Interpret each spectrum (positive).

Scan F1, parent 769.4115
* (70.065) 0.04 [C4H8N+]
* (72.081) 0.35 [C4H10N+]
* (86.096) 0.05 [C5H12N+]
* (121.065) 0.05 [C8H9O+]
* (149.060) 0.13 [C9H9O2+]
* (219.149) 0.07 [C13H19N2O+]
* (220.133) 0.91 [C13H18NO2+]
* (221.137) 0.09
* (237.160) 0.82 [C13H21N2O2+]
* (238.163) 0.09
* (385.212) 1.00 [C22H29N2O4+]
* (386.216) 0.22
* (407.194) 0.13
* (408.197) 0.04
Result: Tentative composition C44H57N4O8+. Elutes at 3.0 min.

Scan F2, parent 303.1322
* (124.076) 0.24 [C7H10NO+]
* (138.091) 0.04 [C8H12NO+]
* (180.102) 1.00 [C10H14NO2+]
* (181.105) 0.12
* (229.134) 0.13 [C14H17N2O+]
* (243.113) 0.12 [C14H15N2O2+]
* (257.128) 0.71 [C15H17N2O2+]
* (258.133) 0.11
* (285.123) 0.46 [C16H17N2O3+]
* (286.127) 0.09
* (303.133) 0.12 [precursor]
Result: Likely formula C16H18N2O4 ([M+H]+, ion C16H19N2O4+). Elutes at 3.1 min.

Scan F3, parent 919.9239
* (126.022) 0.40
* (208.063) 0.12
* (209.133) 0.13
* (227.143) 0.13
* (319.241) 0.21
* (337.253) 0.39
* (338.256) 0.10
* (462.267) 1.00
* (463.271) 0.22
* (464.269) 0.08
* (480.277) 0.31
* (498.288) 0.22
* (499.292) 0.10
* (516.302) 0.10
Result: Not annotated. Elutes at 3.1 min.

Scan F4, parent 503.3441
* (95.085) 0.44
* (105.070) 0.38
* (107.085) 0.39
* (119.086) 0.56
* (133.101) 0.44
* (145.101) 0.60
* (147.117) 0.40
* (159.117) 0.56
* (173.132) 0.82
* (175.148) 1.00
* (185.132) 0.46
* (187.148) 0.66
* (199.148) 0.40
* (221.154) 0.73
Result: Low-mass fragments fit 173.132 C13H17+, 159.117 C12H15+, 147.117 C11H15+, 145.101 C11H13+, 119.086 C9H11+, 107.085 C8H11+, 105.070 C8H9+, 95.085 C7H11+. Elutes at 3.8 min.

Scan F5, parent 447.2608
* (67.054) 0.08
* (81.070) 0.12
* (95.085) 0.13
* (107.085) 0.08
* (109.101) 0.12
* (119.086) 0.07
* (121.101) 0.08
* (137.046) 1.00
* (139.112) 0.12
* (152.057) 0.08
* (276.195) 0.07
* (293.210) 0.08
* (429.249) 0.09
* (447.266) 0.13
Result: Tentative formulas, best first: C23H35N4O5+ (score 0.34, explains 96%). Low-mass fragments fit 139.112 C9H15O+, 119.086 C9H11+, 109.101 C8H13+, 107.085 C8H11+, 95.085 C7H11+, 81.070 C6H9+, 67.054 C5H7+. Elutes at 4.1 min.

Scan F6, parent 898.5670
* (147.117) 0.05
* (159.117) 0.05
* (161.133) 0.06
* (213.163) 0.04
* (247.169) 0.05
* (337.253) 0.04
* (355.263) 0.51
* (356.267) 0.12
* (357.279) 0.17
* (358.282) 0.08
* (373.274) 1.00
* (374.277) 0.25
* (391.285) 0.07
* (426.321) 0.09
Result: Low-mass fragments fit 161.133 C12H17+, 159.117 C12H15+. Elutes at 4.3 min.

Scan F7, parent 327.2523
* (67.055) 0.74 [C5H7+]
* (69.070) 0.52 [C5H9+]
* (79.054) 0.51 [C6H7+]
* (81.070) 1.00 [C6H9+]
* (93.070) 0.74 [C7H9+]
* (95.085) 0.90 [C7H11+]
* (107.086) 0.72 [C8H11+]
* (109.101) 0.93 [C8H13+]
* (121.101) 0.85
* (125.096) 0.50 [C8H13O+]
* (133.101) 0.54
* (173.117) 0.50 [C9H17O3+]
* (277.216) 0.55 [C18H29O2+]
* (298.131) 0.83
Result: Likely formula C19H34O4 ([M+H]+, ion C19H35O4+). Elutes at 4.5 min.

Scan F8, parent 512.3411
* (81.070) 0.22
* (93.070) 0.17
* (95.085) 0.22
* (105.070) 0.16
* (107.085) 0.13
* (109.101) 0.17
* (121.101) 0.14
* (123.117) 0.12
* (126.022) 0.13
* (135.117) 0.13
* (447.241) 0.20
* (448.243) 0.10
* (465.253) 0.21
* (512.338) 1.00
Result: Low-mass fragments fit 135.117 C10H15+, 123.117 C9H15+, 109.101 C8H13+, 107.085 C8H11+, 105.070 C8H9+, 95.085 C7H11+, 93.070 C7H9+, 81.070 C6H9+. Elutes at 4.7 min.

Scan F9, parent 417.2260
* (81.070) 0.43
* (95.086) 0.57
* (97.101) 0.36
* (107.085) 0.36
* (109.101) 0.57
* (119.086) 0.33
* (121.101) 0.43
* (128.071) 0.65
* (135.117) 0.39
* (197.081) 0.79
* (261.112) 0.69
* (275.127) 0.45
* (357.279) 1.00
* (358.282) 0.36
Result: Low-mass fragments fit 135.117 C10H15+, 119.086 C9H11+, 109.101 C8H13+, 107.085 C8H11+, 97.101 C7H13+, 95.086 C7H11+, 81.070 C6H9+. Elutes at 4.9 min.

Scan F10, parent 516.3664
* (59.061) 0.86
* (81.070) 0.50 [C6H9+]
* (95.086) 1.00 [C7H11+]
* (107.086) 0.50 [C8H11+]
* (109.101) 0.77 [C8H13+]
* (119.086) 0.37 [C9H11+]
* (121.101) 0.47
* (135.117) 0.37 [C10H15+]
* (147.117) 0.36 [C11H15+]
* (149.096) 0.79 [C10H13O+]
* (161.132) 0.38 [C12H17+]
* (175.148) 0.48 [C13H19+]
* (189.163) 0.44 [C14H21+]
* (411.324) 0.46 [C28H43O2+]
Result: Tentative composition C31H50NO5+. Elutes at 5.1 min.

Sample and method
Source: Mus musculus
Mass spectrometer: Q Exactive
Study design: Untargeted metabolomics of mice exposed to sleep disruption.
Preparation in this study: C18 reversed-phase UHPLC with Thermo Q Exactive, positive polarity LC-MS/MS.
Treatment: sleep disruption (group not specified)
Strain: C57BL/6N
Method: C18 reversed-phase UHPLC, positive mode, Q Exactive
Data set: ONR MouseStudy
